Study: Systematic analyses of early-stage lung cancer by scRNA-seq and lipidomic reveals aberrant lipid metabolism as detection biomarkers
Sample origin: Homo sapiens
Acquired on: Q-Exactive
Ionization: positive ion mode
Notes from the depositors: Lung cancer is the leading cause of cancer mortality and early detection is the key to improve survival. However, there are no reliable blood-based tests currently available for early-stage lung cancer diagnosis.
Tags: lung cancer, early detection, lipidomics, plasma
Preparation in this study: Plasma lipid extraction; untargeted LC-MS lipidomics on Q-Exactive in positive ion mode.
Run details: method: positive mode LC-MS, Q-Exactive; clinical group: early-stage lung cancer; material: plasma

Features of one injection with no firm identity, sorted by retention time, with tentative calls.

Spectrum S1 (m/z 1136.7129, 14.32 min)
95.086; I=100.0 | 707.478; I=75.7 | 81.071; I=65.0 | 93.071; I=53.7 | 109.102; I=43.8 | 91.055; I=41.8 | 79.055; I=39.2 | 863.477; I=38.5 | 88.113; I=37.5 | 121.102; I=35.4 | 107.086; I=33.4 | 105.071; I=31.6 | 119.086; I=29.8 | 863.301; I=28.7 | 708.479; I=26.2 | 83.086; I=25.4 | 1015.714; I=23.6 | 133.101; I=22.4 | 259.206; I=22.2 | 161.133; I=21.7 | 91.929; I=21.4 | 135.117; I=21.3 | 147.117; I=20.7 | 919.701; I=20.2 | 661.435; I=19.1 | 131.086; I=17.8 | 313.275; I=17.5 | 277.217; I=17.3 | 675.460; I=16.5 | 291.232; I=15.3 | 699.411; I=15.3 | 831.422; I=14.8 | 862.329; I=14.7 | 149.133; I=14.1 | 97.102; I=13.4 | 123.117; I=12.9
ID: Low-mass fragments fit 109.102 C8H13+, 95.086 C7H11+, 93.071 C7H9+, 91.055 C7H7+, 81.071 C6H9+. Possible markers: 91.055 (benzyl or tropylium).

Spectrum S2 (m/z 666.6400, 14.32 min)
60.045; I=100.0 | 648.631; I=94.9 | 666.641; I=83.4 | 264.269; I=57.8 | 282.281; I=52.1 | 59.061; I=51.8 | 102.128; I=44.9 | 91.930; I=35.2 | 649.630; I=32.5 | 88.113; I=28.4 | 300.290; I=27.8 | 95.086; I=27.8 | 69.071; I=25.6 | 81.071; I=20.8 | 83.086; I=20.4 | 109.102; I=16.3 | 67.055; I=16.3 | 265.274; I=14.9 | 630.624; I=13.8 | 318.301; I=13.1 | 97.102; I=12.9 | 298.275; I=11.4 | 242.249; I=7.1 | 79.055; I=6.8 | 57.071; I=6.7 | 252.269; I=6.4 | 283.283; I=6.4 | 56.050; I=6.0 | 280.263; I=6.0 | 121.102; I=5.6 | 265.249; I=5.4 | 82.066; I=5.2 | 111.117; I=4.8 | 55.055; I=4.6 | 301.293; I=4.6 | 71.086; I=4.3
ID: Losses from the precursor: H2O to 648.631, 2 H2O to 630.624. A weak lead: Cer 42:1;O3, C42H83NO4, [M+H]+. (p = 0.51)

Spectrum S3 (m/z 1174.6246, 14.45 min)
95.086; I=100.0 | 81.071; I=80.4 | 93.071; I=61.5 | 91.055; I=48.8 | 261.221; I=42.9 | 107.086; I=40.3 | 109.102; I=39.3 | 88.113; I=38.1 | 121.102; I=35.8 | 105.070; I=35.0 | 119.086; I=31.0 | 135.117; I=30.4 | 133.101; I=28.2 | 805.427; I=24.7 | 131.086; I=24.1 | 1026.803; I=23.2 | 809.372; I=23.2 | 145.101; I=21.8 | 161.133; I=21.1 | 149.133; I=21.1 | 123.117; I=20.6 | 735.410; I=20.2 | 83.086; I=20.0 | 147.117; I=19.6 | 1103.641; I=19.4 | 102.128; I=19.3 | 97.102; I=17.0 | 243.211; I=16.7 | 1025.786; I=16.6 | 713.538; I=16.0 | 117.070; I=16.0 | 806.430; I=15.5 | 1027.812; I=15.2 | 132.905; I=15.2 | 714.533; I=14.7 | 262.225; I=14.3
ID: Low-mass fragments fit 107.086 C8H11+, 95.086 C7H11+, 93.071 C7H9+, 91.055 C7H7+, 81.071 C6H9+. Possible markers: 91.055 (benzyl or tropylium).

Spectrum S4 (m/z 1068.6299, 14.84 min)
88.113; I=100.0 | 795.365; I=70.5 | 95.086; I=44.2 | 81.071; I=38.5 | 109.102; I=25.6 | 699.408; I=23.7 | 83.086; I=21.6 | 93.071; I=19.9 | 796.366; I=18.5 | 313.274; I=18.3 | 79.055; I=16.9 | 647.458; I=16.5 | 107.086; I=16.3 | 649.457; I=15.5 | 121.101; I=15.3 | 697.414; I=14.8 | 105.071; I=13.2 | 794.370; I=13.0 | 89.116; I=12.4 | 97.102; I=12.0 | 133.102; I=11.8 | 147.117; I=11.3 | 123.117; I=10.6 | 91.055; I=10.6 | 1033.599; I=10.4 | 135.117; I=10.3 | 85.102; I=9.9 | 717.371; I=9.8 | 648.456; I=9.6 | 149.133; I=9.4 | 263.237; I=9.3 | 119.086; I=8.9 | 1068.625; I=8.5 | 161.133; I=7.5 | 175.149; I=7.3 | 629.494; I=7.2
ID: Losses from the precursor: H2O + NH3 to 1033.599. Low-mass fragments fit 109.102 C8H13+, 95.086 C7H11+, 88.113 C5H14N+, 83.086 C6H11+, 81.071 C6H9+.

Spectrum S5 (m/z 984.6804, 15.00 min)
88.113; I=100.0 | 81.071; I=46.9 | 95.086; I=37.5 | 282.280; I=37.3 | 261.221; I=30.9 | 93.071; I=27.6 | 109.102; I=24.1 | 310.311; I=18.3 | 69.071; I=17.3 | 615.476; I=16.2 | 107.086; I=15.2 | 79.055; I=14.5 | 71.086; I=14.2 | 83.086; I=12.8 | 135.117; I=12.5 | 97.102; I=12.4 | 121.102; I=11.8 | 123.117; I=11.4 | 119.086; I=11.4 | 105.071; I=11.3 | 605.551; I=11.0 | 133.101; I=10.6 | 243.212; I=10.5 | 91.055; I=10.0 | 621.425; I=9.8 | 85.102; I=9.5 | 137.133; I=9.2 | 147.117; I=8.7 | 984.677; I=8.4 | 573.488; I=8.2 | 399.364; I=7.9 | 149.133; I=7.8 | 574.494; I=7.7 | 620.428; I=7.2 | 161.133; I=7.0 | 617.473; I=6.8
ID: Low-mass fragments fit 109.102 C8H13+, 95.086 C7H11+, 93.071 C7H9+, 88.113 C5H14N+, 81.071 C6H9+.

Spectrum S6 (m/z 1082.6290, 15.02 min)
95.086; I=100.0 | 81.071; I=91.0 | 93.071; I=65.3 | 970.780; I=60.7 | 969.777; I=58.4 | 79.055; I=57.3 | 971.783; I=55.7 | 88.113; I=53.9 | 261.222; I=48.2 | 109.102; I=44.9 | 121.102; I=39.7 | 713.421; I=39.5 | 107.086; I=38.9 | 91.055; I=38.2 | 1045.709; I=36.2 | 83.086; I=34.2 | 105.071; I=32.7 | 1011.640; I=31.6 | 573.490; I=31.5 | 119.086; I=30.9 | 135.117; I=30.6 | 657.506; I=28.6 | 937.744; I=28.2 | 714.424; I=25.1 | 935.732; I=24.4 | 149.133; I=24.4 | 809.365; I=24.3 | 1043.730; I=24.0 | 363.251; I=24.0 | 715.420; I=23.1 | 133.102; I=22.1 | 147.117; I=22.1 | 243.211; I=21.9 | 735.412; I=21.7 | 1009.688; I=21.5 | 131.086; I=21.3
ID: Low-mass fragments fit 95.086 C7H11+, 93.071 C7H9+, 88.113 C5H14N+, 81.071 C6H9+, 79.055 C6H7+.

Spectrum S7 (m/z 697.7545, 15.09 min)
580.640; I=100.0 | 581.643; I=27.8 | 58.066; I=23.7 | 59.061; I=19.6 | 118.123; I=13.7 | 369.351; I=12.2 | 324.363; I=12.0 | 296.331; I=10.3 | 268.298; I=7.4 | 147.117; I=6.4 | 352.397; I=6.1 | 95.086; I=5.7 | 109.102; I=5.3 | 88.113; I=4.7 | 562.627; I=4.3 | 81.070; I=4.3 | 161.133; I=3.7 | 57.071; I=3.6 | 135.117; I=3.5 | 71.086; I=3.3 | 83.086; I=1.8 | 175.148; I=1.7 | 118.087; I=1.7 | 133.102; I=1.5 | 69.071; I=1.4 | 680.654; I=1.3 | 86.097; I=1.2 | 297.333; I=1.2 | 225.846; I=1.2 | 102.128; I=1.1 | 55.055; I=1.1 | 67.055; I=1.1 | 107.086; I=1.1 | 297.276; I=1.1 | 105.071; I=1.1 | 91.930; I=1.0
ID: Low-mass fragments fit 147.117 C11H15+, 118.123 C6H16NO+, 95.086 C7H11+, 59.061 C2H7N2+, 58.066 C3H8N+.

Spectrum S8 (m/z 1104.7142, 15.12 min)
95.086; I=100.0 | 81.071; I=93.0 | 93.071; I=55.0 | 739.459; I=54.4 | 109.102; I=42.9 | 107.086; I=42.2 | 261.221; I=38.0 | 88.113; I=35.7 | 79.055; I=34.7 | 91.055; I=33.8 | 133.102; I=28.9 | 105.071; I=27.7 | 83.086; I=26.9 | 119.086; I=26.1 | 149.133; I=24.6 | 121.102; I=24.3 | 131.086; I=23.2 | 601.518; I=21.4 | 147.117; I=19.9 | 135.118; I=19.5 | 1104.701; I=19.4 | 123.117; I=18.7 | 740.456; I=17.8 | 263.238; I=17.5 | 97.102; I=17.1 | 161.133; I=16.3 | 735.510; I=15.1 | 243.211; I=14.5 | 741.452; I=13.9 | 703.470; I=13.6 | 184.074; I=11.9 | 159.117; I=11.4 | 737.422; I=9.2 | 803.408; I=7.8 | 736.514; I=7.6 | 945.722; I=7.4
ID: Low-mass fragments fit 109.102 C8H13+, 107.086 C8H11+, 95.086 C7H11+, 93.071 C7H9+, 81.071 C6H9+.

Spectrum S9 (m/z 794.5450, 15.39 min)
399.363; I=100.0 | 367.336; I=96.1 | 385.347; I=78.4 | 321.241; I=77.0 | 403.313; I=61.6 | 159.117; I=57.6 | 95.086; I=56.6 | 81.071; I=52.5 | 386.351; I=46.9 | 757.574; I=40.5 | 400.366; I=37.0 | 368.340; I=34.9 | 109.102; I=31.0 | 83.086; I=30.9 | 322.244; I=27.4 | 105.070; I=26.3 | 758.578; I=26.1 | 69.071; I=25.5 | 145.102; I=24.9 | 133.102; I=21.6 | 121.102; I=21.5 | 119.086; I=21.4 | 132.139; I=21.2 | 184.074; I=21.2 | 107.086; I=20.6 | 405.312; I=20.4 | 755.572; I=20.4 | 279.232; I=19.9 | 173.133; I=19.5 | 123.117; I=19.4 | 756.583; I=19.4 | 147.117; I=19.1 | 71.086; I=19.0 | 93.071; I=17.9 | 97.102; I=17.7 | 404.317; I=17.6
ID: Low-mass fragments fit 159.117 C12H15+, 109.102 C8H13+, 95.086 C7H11+, 83.086 C6H11+, 81.071 C6H9+.

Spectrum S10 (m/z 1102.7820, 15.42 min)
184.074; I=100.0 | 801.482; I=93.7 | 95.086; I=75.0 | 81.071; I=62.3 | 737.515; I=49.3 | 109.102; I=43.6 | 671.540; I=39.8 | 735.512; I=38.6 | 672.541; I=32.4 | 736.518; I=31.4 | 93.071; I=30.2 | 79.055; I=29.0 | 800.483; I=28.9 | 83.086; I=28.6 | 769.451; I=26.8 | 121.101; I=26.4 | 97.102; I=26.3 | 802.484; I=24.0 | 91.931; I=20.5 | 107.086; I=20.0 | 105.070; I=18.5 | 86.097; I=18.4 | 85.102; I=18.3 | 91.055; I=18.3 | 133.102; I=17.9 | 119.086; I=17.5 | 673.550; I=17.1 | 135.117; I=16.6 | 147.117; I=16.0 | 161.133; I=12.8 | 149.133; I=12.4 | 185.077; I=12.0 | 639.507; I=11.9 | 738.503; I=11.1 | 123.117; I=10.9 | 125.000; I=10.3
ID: Low-mass fragments fit 109.102 C8H13+, 95.086 C7H11+, 93.071 C7H9+, 81.071 C6H9+, 79.055 C6H7+.

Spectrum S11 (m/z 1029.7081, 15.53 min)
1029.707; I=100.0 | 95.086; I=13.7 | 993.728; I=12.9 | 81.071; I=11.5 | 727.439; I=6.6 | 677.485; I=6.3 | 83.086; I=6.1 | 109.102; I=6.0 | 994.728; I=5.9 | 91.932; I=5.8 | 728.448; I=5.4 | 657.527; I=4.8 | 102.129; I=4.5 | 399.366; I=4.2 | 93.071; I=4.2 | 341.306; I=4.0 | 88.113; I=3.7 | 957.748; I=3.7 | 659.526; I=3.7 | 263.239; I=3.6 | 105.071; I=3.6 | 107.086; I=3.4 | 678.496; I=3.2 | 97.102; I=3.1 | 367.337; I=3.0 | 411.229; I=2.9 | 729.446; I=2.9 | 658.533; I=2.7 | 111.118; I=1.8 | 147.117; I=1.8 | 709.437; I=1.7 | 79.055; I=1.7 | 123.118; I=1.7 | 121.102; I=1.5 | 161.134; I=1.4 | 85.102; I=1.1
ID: Low-mass fragments fit 109.102 C8H13+, 102.129 C6H16N+, 95.086 C7H11+, 83.086 C6H11+, 81.071 C6H9+.

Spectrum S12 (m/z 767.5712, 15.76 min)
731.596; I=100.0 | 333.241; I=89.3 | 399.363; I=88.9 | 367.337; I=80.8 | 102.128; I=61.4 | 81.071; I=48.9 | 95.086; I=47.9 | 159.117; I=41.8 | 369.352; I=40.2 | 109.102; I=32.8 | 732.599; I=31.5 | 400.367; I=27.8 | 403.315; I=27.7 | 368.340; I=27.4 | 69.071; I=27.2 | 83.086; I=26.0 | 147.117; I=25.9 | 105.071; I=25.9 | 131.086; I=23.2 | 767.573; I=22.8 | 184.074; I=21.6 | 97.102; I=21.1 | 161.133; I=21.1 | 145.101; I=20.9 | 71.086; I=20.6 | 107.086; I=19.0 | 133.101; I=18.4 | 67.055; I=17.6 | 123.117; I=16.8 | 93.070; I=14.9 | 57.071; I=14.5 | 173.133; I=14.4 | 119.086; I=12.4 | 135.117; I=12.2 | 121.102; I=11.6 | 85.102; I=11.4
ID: Losses from the precursor: HCl to 731.596. Low-mass fragments fit 159.117 C12H15+, 109.102 C8H13+, 102.128 C6H16N+, 95.086 C7H11+, 81.071 C6H9+.

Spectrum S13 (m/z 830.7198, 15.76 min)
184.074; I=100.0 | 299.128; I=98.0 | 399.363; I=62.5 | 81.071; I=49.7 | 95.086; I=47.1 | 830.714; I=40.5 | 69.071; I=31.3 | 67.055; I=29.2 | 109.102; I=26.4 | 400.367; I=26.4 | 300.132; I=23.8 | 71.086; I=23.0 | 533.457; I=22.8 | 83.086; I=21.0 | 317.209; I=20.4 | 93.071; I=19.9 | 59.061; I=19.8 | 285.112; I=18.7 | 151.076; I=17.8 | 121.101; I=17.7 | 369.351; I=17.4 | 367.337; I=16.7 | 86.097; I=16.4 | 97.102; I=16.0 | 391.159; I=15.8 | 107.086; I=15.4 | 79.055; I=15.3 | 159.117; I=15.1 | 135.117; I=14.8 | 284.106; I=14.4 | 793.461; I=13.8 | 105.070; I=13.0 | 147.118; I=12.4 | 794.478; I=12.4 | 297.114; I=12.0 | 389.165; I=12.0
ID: Low-mass fragments fit 109.102 C8H13+, 95.086 C7H11+, 81.071 C6H9+, 69.071 C5H9+, 67.055 C5H7+.

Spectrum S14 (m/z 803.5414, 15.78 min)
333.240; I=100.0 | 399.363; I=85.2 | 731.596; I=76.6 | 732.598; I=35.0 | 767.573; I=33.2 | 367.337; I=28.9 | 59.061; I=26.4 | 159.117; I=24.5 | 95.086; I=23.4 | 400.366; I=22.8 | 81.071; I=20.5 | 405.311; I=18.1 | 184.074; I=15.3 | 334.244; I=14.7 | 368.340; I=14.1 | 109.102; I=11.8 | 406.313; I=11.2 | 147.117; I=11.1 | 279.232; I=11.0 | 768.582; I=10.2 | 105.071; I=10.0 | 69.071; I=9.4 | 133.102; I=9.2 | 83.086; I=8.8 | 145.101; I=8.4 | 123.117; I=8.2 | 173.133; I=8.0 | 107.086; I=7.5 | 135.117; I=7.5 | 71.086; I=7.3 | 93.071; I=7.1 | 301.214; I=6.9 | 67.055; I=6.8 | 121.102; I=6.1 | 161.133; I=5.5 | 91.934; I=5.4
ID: Low-mass fragments fit 159.117 C12H15+, 109.102 C8H13+, 95.086 C7H11+, 81.071 C6H9+, 59.061 C2H7N2+.

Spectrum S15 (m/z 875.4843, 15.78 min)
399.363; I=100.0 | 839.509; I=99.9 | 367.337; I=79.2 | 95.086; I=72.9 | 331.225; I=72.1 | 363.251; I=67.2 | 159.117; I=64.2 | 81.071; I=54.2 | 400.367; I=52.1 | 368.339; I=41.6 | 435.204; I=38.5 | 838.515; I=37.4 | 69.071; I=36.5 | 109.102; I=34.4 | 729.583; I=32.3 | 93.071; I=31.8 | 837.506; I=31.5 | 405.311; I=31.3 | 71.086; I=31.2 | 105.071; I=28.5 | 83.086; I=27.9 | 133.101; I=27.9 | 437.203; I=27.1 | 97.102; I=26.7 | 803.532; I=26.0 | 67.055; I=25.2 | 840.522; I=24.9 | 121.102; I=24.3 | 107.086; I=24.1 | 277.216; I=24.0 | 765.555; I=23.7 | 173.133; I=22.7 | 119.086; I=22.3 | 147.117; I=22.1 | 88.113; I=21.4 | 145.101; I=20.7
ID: Losses from the precursor: HCl to 839.509. Low-mass fragments fit 159.117 C12H15+, 109.102 C8H13+, 95.086 C7H11+, 81.071 C6H9+, 69.071 C5H9+.

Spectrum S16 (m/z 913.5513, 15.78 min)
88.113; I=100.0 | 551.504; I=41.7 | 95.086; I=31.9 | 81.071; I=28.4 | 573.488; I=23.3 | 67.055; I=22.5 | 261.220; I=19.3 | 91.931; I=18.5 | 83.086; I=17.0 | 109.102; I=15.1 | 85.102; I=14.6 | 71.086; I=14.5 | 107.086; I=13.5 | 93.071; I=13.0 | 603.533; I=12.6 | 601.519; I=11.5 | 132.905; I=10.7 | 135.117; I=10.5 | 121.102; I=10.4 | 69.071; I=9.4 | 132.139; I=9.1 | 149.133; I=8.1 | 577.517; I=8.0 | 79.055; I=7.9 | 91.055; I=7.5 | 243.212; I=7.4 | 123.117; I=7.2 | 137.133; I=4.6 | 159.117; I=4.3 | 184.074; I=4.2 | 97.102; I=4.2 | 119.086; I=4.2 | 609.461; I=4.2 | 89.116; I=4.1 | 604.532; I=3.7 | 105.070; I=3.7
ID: Low-mass fragments fit 95.086 C7H11+, 88.113 C5H14N+, 83.086 C6H11+, 81.071 C6H9+, 67.055 C5H7+.
